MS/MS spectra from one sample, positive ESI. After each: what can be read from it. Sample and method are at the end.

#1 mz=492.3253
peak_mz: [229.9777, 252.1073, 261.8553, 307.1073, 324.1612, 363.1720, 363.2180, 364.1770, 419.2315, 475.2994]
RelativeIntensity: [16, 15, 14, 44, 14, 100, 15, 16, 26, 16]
label: [null, null, null, "C16H20O4P+ loss of C12H27N", null, "C20H28O4P+ loss of C8H19N", null, null, "C24H36O4P+ loss of C4H11N", "C28H44O4P+ loss of NH3"]
Annotation: Tentative composition C28H47NO4P+. Another ion of the same compound would help confirm this. Eluted at 504 s.

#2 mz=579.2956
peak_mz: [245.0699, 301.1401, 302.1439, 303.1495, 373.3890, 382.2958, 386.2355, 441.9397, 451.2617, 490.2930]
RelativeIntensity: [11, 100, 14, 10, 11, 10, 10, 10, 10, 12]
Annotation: Tentative composition C32H44NaO8+. This scan alone may not settle the call. Eluted at 443 s.

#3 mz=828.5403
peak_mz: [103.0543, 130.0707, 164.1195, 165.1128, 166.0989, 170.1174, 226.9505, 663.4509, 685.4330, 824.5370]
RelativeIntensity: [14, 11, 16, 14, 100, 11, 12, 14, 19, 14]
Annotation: Fragments with one fitting formula: 103.0543 C8H7+. No confident formula. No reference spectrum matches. Eluted at 779 s.

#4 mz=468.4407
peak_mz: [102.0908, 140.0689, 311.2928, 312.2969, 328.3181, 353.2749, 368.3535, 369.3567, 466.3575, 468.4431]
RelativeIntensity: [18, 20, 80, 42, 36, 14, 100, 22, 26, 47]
label: ["C5H12NO+", "C7H10NO2+", "C20H39O2+ loss of C9H19NO", null, "C20H42NO2+ loss of C9H16O", null, "C23H46NO2+ loss of C6H12O", null, null, "C29H58NO3+ precursor"]
Annotation: Tentative composition C29H58NO3+. Eluted at 508 s.

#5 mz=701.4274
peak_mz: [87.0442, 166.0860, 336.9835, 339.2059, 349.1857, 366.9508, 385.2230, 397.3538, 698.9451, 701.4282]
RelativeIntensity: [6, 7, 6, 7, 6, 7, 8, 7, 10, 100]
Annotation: Tentative composition C40H61O10+. This scan alone may not settle the call. Eluted at 656 s.

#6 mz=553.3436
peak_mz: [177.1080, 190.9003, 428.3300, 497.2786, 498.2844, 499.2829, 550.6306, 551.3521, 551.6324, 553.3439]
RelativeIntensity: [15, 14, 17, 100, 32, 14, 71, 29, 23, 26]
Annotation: Precursor loses C4H8 to 497.2786. No confident formula. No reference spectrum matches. Eluted at 636 s.

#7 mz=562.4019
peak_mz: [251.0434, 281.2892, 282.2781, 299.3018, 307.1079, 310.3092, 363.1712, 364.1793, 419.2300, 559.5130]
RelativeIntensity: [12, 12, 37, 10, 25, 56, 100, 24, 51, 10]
label: [null, null, "C18H36NO+", null, "C16H20O4P+", "C20H40NO+", "C20H28O4P+ loss of C13H29N", null, "C24H36O4P+ loss of C9H21N", null]
Annotation: Tentative composition C33H57NO4P+. Eluted at 624 s.

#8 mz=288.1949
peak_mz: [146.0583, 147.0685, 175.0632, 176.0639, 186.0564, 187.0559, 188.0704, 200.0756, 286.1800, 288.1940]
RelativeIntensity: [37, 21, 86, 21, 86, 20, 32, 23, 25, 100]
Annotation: Composition C18H26NO2+; not identified further. Eluted at 605 s.

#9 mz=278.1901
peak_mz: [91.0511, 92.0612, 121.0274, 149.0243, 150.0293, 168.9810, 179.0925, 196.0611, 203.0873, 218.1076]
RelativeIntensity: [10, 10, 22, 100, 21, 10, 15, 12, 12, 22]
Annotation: Tentative formulas, best first: C20H24N+ (score 0.60, explains 33%). The first would be C20H23N as [M+H]+. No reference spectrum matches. Eluted at 446 s.

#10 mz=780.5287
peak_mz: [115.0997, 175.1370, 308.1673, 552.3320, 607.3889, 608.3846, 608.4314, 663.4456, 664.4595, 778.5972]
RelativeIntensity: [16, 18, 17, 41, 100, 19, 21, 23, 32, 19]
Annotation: No confident formula. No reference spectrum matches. Eluted at 584 s.

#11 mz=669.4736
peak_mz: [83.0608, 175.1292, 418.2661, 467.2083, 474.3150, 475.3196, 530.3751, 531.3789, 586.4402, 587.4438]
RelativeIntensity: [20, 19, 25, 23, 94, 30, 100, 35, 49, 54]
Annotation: Fragments with one fitting formula: 83.0608 C4H7N2+. No confident formula. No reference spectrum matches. Eluted at 709 s.

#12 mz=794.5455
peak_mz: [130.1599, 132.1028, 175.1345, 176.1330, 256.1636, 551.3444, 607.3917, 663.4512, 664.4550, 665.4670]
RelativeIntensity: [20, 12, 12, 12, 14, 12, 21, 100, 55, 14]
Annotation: Fragments with one fitting formula: 132.1028 C6H14NO2+, 130.1599 C8H20N+. No confident formula. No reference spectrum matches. Eluted at 616 s.

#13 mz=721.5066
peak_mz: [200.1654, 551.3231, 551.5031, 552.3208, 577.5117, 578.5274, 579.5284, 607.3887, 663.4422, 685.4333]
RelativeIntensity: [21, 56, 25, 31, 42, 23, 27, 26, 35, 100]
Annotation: No confident formula. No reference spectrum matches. Eluted at 587 s.

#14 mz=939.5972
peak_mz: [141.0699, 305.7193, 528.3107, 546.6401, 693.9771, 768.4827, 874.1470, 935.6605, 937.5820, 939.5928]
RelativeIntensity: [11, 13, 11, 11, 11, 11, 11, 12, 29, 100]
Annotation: Tentative composition C56H84NaO10+. Another ion of the same compound would help confirm this. Eluted at 607 s.

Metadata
Organism listed for the study: Homo sapiens
Mass spectrometer: maXis
Study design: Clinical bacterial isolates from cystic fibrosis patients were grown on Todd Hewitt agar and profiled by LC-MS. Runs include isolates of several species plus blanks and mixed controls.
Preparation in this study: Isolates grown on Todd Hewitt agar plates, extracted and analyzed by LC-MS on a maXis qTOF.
Medium: Todd Hewitt agar
Material: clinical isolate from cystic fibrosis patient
Project: CF Strains Todd Hewitt Agar
MassIVE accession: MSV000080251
